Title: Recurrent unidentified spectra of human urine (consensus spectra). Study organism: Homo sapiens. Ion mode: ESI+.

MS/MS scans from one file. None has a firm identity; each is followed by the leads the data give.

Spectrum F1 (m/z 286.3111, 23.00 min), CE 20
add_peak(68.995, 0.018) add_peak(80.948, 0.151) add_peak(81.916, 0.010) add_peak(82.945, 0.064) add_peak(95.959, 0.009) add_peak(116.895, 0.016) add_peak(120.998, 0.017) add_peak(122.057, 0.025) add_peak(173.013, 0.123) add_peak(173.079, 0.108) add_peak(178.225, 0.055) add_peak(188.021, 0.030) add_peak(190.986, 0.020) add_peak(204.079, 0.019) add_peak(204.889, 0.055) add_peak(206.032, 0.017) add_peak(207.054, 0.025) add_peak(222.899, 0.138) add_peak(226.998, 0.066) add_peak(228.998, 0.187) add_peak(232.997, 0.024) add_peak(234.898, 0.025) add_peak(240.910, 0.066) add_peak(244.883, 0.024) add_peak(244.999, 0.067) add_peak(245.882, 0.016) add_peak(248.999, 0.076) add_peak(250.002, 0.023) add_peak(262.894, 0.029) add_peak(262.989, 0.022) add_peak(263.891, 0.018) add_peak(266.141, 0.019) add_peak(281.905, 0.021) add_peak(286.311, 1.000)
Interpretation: Ion formula C18H40NO+; adduct and structure open. A better scan would help confirm this.

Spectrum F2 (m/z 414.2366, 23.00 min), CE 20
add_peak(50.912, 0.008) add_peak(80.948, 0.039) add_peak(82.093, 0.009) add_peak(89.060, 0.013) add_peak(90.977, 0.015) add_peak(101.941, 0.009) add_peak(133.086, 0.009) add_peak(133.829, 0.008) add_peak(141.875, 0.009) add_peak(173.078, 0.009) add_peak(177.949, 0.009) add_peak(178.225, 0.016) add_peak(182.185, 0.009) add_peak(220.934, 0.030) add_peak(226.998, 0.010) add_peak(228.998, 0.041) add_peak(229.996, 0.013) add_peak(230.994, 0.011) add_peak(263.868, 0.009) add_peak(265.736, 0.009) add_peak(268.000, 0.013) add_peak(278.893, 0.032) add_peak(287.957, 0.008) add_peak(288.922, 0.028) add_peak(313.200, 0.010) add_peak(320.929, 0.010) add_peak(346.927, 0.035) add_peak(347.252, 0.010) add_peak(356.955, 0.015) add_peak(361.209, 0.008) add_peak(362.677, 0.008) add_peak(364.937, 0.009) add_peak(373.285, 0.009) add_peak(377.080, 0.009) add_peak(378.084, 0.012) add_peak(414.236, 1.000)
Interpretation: Small ions: 133.086 C6H13O3+, 89.060 C4H9O2+. Often a marker: 133.086 (polyethylene glycol unit), 89.060 (polyethylene glycol unit); isomers are possible.

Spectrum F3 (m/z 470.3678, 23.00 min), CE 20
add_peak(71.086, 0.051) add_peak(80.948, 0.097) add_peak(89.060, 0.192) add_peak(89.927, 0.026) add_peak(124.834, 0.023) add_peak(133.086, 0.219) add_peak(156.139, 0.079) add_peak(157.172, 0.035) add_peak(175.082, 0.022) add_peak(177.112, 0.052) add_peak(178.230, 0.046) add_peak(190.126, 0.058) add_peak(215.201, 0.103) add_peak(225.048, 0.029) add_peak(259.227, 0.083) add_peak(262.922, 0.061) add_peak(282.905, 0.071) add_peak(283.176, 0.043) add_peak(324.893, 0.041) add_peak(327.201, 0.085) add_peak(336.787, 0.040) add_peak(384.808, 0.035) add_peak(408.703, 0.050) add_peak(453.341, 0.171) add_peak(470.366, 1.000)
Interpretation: Mass differences fit NH3 to 453.341. Small ions: 156.139 C9H18NO+, 133.086 C6H13O3+, 89.060 C4H9O2+, 71.086 C5H11+. Often a marker: 133.086 (polyethylene glycol unit), 89.060 (polyethylene glycol unit); isomers are possible.

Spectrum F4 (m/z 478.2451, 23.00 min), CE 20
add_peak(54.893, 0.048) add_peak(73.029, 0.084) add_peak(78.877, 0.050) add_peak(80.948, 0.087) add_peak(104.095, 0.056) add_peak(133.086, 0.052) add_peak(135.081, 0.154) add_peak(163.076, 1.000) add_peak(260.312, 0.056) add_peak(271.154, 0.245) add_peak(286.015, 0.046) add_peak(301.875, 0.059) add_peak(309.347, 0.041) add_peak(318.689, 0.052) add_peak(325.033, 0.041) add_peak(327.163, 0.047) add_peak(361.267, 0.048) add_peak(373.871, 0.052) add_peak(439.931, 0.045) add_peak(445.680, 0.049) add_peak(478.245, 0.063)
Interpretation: Small ions: 135.081 C9H11O+, 133.086 C6H13O3+, 73.029 C3H5O2+. Formula candidates: C25H36NO8+ (45% of fragment height).

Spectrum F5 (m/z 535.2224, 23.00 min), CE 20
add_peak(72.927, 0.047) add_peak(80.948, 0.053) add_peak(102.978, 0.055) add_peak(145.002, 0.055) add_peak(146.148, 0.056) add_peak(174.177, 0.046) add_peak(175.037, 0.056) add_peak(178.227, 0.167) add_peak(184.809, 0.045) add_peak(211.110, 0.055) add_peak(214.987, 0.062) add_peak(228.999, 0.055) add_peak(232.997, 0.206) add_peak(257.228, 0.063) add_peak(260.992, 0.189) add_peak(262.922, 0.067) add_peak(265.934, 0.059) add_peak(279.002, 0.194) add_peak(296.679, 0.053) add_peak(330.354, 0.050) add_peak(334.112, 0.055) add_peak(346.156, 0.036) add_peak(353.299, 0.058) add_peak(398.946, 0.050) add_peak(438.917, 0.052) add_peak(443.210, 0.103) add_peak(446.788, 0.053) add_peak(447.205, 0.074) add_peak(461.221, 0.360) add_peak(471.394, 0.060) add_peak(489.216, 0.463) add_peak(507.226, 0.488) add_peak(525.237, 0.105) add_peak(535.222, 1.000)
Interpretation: Mass differences fit CH2O2 to 489.216. Formula candidates: C21H41N2NaO8PS+ (72% of fragment height).

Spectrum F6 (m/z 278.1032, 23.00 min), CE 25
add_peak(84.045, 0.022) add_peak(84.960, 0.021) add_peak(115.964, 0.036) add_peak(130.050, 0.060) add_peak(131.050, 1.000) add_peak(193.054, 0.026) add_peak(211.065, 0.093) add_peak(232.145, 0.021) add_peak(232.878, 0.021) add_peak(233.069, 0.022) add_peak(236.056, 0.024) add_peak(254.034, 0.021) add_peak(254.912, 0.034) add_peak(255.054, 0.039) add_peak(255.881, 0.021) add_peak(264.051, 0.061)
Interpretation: Small ions: 130.050 C5H8NO3+. Formula candidates: C14H16NO5+ (40% of fragment height).

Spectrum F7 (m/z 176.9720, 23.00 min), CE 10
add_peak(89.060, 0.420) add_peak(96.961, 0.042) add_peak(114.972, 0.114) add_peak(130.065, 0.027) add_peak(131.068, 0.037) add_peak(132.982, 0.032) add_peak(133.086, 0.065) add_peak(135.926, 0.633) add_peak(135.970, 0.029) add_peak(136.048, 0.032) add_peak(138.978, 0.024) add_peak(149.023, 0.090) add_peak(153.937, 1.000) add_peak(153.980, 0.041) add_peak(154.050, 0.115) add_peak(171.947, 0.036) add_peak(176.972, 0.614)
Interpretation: Reads as inorganic or metal-containing ion. Estimated probability 0.80.

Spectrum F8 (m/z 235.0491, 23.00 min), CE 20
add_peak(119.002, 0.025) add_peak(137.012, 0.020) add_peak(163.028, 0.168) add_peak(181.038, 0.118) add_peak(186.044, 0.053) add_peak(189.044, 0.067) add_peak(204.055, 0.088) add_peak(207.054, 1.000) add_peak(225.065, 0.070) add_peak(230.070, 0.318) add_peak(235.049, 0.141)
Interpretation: Reads as metal adduct ion. Estimated probability 0.80.

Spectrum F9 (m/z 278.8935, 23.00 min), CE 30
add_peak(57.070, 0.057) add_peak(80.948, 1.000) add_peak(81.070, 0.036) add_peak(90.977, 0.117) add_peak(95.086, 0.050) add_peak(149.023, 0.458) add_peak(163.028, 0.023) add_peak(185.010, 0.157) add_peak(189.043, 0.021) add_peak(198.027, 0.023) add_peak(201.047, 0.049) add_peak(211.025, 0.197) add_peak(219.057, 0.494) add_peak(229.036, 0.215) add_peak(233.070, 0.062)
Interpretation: Small ions: 57.070 C4H9+.

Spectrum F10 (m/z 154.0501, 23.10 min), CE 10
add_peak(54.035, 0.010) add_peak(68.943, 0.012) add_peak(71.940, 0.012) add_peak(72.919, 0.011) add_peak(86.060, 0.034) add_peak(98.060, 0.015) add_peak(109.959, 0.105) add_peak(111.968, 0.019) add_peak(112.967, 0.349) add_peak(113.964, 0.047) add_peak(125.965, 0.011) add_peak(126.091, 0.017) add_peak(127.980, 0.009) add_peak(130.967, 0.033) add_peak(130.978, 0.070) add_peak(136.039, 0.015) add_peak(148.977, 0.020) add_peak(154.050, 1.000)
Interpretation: Tentative composition C7H8NO3+.

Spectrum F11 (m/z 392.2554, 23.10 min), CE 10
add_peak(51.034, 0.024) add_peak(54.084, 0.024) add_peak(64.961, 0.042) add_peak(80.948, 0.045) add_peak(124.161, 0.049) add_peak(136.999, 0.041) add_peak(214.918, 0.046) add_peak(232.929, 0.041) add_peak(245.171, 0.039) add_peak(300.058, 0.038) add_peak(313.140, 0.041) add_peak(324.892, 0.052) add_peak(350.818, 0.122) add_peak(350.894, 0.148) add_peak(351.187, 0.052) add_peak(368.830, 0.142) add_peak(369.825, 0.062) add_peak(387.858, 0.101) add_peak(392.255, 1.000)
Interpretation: Tentative composition C21H34N3O4+. A better scan would help confirm this.

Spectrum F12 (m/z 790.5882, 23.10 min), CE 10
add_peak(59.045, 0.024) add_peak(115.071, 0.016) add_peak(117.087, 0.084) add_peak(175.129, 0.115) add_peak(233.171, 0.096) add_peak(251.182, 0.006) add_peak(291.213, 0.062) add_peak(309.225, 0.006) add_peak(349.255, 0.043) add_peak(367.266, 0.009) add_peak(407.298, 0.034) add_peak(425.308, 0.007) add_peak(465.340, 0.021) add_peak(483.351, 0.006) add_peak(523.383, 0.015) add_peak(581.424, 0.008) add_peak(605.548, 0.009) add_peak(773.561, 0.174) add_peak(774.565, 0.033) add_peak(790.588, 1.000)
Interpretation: Tentative composition C39H84NO14+. This spectrum alone may not be enough to confirm it.

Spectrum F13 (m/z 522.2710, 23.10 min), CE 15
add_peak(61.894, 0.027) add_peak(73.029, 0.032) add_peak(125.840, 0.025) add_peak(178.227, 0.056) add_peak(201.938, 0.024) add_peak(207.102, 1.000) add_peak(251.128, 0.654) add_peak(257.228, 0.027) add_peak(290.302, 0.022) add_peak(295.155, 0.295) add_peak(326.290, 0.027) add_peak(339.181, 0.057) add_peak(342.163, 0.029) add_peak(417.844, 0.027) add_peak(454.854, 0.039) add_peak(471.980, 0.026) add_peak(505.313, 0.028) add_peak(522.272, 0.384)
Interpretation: Formula candidates: C27H40NO9+ (59% of fragment height).

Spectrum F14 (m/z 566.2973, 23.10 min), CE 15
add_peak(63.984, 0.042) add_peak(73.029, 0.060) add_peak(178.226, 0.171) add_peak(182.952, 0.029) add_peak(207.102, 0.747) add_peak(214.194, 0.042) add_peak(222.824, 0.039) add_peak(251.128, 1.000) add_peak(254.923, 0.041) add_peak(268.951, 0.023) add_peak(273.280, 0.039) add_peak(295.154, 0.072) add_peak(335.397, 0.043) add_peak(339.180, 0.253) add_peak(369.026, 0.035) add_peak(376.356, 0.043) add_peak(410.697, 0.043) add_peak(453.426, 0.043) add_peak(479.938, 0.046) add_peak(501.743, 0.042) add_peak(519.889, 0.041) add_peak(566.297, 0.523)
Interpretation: Small ions: 73.029 C3H5O2+. Formula candidates: C29H44NO10+ (50% of fragment height).

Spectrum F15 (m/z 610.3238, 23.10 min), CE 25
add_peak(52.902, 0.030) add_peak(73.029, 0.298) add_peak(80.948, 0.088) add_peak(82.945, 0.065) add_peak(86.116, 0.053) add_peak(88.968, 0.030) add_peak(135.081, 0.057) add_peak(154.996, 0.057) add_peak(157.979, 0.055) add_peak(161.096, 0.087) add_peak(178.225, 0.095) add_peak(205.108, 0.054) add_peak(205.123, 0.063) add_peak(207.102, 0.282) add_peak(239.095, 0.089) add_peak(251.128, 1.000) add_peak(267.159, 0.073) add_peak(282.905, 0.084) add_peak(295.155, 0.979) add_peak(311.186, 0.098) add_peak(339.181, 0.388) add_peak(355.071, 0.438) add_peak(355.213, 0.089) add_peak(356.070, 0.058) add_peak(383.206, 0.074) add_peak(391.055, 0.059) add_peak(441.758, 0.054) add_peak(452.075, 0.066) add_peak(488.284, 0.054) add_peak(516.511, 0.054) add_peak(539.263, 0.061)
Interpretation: Small ions: 135.081 C9H11O+, 73.029 C3H5O2+.

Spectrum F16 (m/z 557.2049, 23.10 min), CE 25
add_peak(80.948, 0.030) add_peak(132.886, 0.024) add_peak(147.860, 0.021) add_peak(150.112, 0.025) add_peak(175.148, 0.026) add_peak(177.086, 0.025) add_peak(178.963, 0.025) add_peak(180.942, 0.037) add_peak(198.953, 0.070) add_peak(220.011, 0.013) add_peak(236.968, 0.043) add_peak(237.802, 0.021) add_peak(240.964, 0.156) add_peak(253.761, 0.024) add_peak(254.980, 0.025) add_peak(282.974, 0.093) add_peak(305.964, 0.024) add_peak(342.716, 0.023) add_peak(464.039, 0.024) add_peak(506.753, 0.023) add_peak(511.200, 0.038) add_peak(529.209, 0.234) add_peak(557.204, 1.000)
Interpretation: Mass differences fit CH2O2 to 511.200. Small ions: 150.112 C6H16NO3+.
